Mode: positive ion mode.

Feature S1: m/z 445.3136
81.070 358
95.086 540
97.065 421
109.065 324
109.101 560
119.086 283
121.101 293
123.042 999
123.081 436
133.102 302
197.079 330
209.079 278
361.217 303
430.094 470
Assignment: Low-mass fragments fit 121.101 C9H13+, 119.086 C9H11+, 109.101 C8H13+, 109.065 C7H9O+, 97.065 C6H9O+, 95.086 C7H11+. Tentative formulas, best first: C22H46NaO7+ 0.10. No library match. Retention time: 10.4 min.

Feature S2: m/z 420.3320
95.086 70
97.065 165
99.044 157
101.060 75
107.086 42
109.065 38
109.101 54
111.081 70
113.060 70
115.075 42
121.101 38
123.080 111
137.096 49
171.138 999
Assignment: Tentative formulas, best first: C22H46NO6+ 0.83. The first would be C22H42O6 as [M+NH4]+. Assuming C22H46NO6+: main product ions: 171.138 C10H19O2+, 137.096 C9H13O+, 115.075 C6H11O2+, 113.060 C6H9O2+, 111.081 C7H11O+, 109.101 C8H13+, 107.086 C8H11+, 101.060 C5H9O2+, 99.044 C5H7O2+, 97.065 C6H9O+, 95.086 C7H11+. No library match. Retention time: 11.2 min.

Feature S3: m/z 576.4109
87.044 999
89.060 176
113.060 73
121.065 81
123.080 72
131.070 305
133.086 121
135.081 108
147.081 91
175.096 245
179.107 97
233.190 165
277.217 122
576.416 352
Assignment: [M+NH4]+ of C30H54O9; a weak lead is CCCCCCCCc1ccc(OCCOCCOCCOCCOCCOCCOCCOCCO)cc1 or something close to it. Retention time: 10.8 min.
Peak formulas, by exact mass: 576.416 C30H58NO9+ (precursor); 277.217 C18H29O2+; 233.190 C16H25O+; 179.107 C11H15O2+; 175.096 C8H15O4+; 147.081 C10H11O+; 135.081 C9H11O+; 133.086 C6H13O3+; 131.070 C6H11O3+; 121.065 C8H9O+; 113.060 C6H9O2+; 89.060 C4H9O2+; 87.044 C4H7O2+
Structure candidates for C30H54O9 [M+NH4]+, most likely first: CCCCCCCCc1ccc(OCCOCCOCCOCCOCCOCCOCCOCCO)cc1: 0.13; CCCCCCCCc1ccccc1OCCOCCOCCOCCOCCOCCOCCOCCO: 0.07; Anapoe-X-114, CC(C)(C)CC(C)(C)c1ccc(OCCOCCOCCOCCOCCOCCOCCOCCO)cc1: 0.03; other: 0.77

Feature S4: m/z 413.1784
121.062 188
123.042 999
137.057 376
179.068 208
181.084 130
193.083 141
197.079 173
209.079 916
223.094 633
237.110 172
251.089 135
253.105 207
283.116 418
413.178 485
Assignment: Likely formula C18H30O9 ([M+Na]+, ion C18H30NaO9+). Retention time: 12.0 min.
Peak formulas, by exact mass: 413.178 C18H30NaO9+ (precursor); 283.116 C12H20NaO6+; 253.105 C11H18NaO5+; 251.089 C11H16NaO5+; 237.110 C11H18NaO4+; 223.094 C10H16NaO4+; 209.079 C9H14NaO4+; 197.079 C8H14NaO4+; 193.083 C9H14NaO3+; 181.084 C8H14NaO3+; 179.068 C8H12NaO3+; 137.057 C6H10NaO2+; 123.042 C5H8NaO2+; 121.062 C6H10NaO+

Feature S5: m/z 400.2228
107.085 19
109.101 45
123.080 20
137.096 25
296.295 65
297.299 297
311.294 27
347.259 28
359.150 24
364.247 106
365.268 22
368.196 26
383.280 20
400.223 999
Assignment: Mass differences fit HCl to 364.247. Low-mass fragments fit 137.096 C9H13O+, 109.101 C8H13+, 107.085 C8H11+. Formula: undetermined. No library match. Retention time: 10.1 min.

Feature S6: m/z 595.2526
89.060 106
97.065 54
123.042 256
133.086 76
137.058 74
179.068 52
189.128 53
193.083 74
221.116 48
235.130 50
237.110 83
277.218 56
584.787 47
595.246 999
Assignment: Low-mass fragments fit 133.086 C6H13O3+, 97.065 C6H9O+, 89.060 C4H9O2+. Formula: undetermined. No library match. Retention time: 10.2 min.

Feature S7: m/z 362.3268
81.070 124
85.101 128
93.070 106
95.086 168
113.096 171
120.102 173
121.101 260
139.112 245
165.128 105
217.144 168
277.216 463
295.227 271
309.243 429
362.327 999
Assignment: Likely formula C20H44NO4 ([M]+, ion C20H44NO4+). Retention time: 9.6 min.
Peak formulas, by exact mass: 362.327 C20H44NO4+ (precursor); 165.128 C11H17O+; 139.112 C9H15O+; 121.101 C9H13+; 120.102 C5H14NO2+; 113.096 C7H13O+; 95.086 C7H11+; 93.070 C7H9+; 85.101 C6H13+; 81.070 C6H9+

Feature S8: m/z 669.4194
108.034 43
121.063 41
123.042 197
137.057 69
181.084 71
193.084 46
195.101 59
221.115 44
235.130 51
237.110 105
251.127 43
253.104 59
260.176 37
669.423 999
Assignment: [M+Na]+ of C34H62O11; best candidate, uncertain: Oxtoxynol-10, CC(C)(C)CC(C)(C)c1ccc(OCCOCCOCCOCCOCCOCCOCCOCCOCCOCCO)cc1. Class: Benzene and substituted derivatives. This ion alone may not settle the call. Retention time: 10.0 min.
Peak formulas, by exact mass: 669.423 C34H62NaO11+ (precursor); 260.176 C17H24O2+•; 253.104 C11H18NaO5+; 237.110 C11H18NaO4+; 235.130 C12H20NaO3+; 221.115 C11H18NaO3+; 193.084 C9H14NaO3+; 181.084 C8H14NaO3+; 137.057 C6H10NaO2+; 123.042 C5H8NaO2+; 121.063 C6H10NaO+

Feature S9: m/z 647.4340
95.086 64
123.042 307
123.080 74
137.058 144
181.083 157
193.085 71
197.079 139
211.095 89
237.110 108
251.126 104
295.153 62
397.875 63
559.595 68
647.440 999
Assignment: Low-mass fragments fit 95.086 C7H11+. Formula: undetermined. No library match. Retention time: 11.0 min.

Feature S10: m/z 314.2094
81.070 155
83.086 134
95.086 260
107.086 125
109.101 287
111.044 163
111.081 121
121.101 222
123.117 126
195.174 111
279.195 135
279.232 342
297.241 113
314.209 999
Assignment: Tentative composition C18H29NNaO2+. This ion alone may not settle the call. Retention time: 10.2 min.
Peak formulas, by exact mass: 314.209 C18H29NNaO2+ (precursor); 195.174 C13H23O+; 123.117 C9H15+; 121.101 C9H13+; 111.081 C7H11O+; 111.044 C6H7O2+; 109.101 C8H13+; 107.086 C8H11+; 95.086 C7H11+; 83.086 C6H11+; 81.070 C6H9+

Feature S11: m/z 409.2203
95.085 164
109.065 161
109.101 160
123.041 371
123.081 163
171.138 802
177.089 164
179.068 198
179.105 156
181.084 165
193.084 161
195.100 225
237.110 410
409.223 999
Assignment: Low-mass fragments fit 171.138 C10H19O2+, 109.101 C8H13+, 109.065 C7H9O+, 95.085 C7H11+. Tentative formulas, best first: C20H34NaO7+ 0.17. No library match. Retention time: 9.2 min.

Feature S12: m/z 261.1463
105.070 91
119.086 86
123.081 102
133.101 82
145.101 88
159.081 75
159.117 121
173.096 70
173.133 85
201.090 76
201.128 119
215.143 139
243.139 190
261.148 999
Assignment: Low-mass fragments fit 133.101 C10H13+, 119.086 C9H11+, 105.070 C8H9+. Formula: undetermined. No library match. Retention time: 9.1 min.

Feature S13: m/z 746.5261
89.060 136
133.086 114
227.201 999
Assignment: [M+NH4]+ of C36H72O14; a weak lead is CCCCCCCCCCCC(=O)OCCOCCOCCOCCOCCOCCOCCOCCOCCOCCOCCOCCO or something close to it. Retention time: 10.5 min.
Peak formulas, by exact mass: 227.201 C14H27O2+; 133.086 C6H13O3+; 89.060 C4H9O2+
Structure candidates for C36H72O14 [M+NH4]+, most likely first: CCCCCCCCCCCC(=O)OCCOCCOCCOCCOCCOCCOCCOCCOCCOCCOCCOCCO: 0.70; other: 0.30

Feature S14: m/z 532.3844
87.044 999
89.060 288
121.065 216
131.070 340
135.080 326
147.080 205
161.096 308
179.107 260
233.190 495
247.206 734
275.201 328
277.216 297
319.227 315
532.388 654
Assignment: Tentative composition C28H54NO8+. Retention time: 10.8 min.
Peak formulas, by exact mass: 532.388 C28H54NO8+ (precursor); 277.216 C18H29O2+; 275.201 C18H27O2+; 247.206 C17H27O+; 233.190 C16H25O+; 179.107 C11H15O2+; 161.096 C11H13O+; 147.080 C10H11O+; 135.080 C9H11O+; 131.070 C6H11O3+; 121.065 C8H9O+; 87.044 C4H7O2+
Structure candidates for C28H50O8 [M+NH4]+, most likely first: CC(C)(C)CC(C)(C)c1ccc(OCCOCCOCCOCCOCCOCCOCCO)cc1: 0.09; CCCCCCCCc1ccc(OCCOCCOCCOCCOCCOCCOCCO)cc1: 0.06; other: 0.85

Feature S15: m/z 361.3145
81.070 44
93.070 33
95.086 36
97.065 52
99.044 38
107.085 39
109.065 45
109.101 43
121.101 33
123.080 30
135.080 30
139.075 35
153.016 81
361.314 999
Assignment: Low-mass fragments fit 135.080 C9H11O+, 121.101 C9H13+, 109.101 C8H13+, 109.065 C7H9O+, 107.085 C8H11+, 99.044 C5H7O2+, 97.065 C6H9O+, 95.086 C7H11+, 93.070 C7H9+, 81.070 C6H9+. Formula: undetermined. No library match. Retention time: 9.7 min.

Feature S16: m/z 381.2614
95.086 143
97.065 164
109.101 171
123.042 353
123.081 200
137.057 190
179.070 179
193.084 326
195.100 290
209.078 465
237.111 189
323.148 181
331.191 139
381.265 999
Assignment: Low-mass fragments fit 109.101 C8H13+, 97.065 C6H9O+, 95.086 C7H11+. Formula: undetermined. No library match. Retention time: 9.8 min.

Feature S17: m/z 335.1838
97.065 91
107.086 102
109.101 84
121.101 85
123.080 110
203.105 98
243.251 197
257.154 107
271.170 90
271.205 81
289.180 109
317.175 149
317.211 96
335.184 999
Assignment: Tentative composition C17H28NaO5+. This ion alone may not settle the call. Retention time: 8.8 min.
Peak formulas, by exact mass: 335.184 C17H28NaO5+ (precursor); 257.154 C17H21O2+ (H7NaO3 lost); 203.105 C11H16NaO2+; 121.101 C9H13+; 109.101 C8H13+; 107.086 C8H11+; 97.065 C6H9O+

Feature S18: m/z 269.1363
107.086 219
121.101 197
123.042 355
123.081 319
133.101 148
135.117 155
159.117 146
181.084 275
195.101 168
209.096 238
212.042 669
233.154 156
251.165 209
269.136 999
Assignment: The ion is C12H22NaO5+. This ion alone may not settle the call. Retention time: 8.8 min.
Peak formulas, by exact mass: 269.136 C12H22NaO5+ (precursor); 195.101 C11H15O3+ (CH7NaO2 lost); 181.084 C8H14NaO3+ (C4H8O2 lost); 135.117 C10H15+; 133.101 C10H13+; 123.042 C5H8NaO2+; 121.101 C9H13+; 107.086 C8H11+

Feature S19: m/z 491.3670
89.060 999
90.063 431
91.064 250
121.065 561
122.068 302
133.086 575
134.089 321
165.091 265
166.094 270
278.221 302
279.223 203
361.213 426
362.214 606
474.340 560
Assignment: Mass differences fit NH3 to 474.340. Low-mass fragments fit 165.091 C10H13O2+, 133.086 C6H13O3+, 121.065 C8H9O+, 89.060 C4H9O2+. Formula: undetermined. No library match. Retention time: 10.4 min.

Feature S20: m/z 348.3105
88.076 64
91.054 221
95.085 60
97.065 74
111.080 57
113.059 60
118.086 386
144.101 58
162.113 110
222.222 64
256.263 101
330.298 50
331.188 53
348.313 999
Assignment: Likely formula C19H41NO4 ([M+H]+, ion C19H42NO4+). Retention time: 9.5 min.
Peak formulas, by exact mass: 348.313 C19H42NO4+ (precursor); 256.263 C16H34NO+ (C3H8O3 lost); 162.113 C7H16NO3+; 144.101 C7H14NO2+; 118.086 C5H12NO2+; 113.059 C6H9O2+; 111.080 C7H11O+; 97.065 C6H9O+; 95.085 C7H11+; 91.054 C7H7+; 88.076 C4H10NO+
Structure candidates for C19H41NO4 [M+H]+, most likely first: 1-[bis(2-hydroxyethyl)amino]-3-dodecoxypropan-2-ol, CCCCCCCCCCCCOCC(O)CN(CCO)CCO: 0.21; other: 0.79

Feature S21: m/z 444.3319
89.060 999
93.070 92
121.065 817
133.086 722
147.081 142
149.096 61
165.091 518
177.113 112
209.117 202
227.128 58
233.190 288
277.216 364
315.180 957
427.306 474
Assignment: Likely CC(C)(C)CC(C)(C)c1ccc(OCCOCCOCCOCCOCCO)cc1 (C24H42O6, [M+NH4]+). Class: Benzene and substituted derivatives. Retention time: 10.5 min.
Peak formulas, by exact mass: 427.306 C24H43O6+ (NH3 lost); 315.180 C16H27O6+ from *c1ccc(OCCOCCOCCOCCOCCO)cc1; 233.190 C16H25O+ from *CCOc1ccc(C(C)(C)CC(C)(C)C)cc1; 227.128 C12H19O4+; 209.117 C12H17O3+; 165.091 C10H13O2+; 149.096 C10H13O+; 147.081 C10H11O+; 121.065 C8H9O+; 93.070 C7H9+
Structure candidates for C24H42O6 [M+NH4]+, most likely first: CC(C)(C)CC(C)(C)c1ccc(OCCOCCOCCOCCOCCO)cc1: 0.76; other: 0.24

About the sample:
Source given for the study: environmental samples
Instrument: Q Exactive
Preparation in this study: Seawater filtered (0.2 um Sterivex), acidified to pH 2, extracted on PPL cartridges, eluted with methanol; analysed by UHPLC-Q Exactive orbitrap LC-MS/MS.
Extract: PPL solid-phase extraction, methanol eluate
Setting: dark incubation experiment
Time: initial
Material: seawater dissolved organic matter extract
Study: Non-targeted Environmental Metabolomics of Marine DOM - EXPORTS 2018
